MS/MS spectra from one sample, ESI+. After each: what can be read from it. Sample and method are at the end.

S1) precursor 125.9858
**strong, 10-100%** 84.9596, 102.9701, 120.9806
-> Likely calcium adduct ion: CaC3H4NO2+. RT 4.2 min.

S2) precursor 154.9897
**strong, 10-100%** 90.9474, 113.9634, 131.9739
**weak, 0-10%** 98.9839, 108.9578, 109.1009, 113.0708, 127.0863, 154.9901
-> Likely inorganic or metal-containing ion. RT 4.3 min.

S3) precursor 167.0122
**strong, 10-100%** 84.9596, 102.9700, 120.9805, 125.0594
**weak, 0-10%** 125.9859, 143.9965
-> Likely inorganic or metal-containing ion. RT 4.3 min.

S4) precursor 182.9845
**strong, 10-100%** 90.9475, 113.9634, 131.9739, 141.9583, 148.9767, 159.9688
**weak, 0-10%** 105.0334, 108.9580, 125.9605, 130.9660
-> Likely inorganic or metal-containing ion. RT 4.3 min.

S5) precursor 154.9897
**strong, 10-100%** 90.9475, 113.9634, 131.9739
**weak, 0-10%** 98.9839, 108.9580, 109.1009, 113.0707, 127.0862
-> Likely inorganic or metal-containing ion. RT 4.4 min.

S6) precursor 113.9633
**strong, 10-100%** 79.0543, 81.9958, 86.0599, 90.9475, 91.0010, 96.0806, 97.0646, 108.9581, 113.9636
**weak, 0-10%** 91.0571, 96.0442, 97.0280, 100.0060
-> No confident match or formula. RT 4.4 min.

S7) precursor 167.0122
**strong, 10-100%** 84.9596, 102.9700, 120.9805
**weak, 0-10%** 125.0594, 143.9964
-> Likely inorganic or metal-containing ion. RT 4.4 min.

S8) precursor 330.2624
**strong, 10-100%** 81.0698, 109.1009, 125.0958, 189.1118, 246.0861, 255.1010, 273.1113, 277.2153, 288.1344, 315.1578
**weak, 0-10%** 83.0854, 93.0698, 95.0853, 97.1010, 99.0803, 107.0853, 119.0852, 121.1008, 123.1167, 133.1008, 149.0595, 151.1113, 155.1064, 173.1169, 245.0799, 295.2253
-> C18H36NO4+; most likely C18H32O4 as [M+NH4]+. No structure assigned. Much of the strong signal is not assigned to this ion. RT 4.4 min.

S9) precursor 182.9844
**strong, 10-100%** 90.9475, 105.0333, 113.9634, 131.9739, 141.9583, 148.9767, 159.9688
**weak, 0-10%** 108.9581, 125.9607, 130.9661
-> Likely inorganic or metal-containing ion. RT 4.4 min.

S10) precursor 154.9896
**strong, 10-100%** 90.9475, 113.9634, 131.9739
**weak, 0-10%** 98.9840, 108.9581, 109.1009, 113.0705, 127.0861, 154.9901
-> Likely inorganic or metal-containing ion. RT 4.5 min.

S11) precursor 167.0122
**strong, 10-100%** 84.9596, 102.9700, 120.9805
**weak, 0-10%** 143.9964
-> Likely inorganic or metal-containing ion. RT 4.5 min.

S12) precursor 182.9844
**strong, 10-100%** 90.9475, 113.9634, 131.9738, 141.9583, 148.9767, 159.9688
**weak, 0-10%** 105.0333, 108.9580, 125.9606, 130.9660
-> Likely inorganic or metal-containing ion. RT 4.5 min.

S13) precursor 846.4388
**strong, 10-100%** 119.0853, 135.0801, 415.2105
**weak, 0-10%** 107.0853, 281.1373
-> Tentative composition C48H64NO12+. Another ion of the same compound would help confirm this. RT 4.6 min.

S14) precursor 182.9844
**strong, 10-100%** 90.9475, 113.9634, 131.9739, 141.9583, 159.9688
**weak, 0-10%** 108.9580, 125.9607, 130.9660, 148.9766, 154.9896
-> Likely inorganic or metal-containing ion. RT 4.6 min.

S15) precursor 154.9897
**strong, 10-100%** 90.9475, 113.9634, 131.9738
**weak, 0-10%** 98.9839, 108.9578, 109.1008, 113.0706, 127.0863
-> Likely inorganic or metal-containing ion. RT 4.7 min.

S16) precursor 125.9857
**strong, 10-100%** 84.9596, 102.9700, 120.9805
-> Likely calcium adduct ion: CaC3H4NO2+. RT 4.7 min.

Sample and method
Source: Homo sapiens
Instrument: Q Exactive
This injection: method: C18 reverse phase, ESI positive, Q Exactive; material: tooth powder; clinical group: no disease reported; extract: methanol-water (1:1)
Title: phase2 1000 teeth
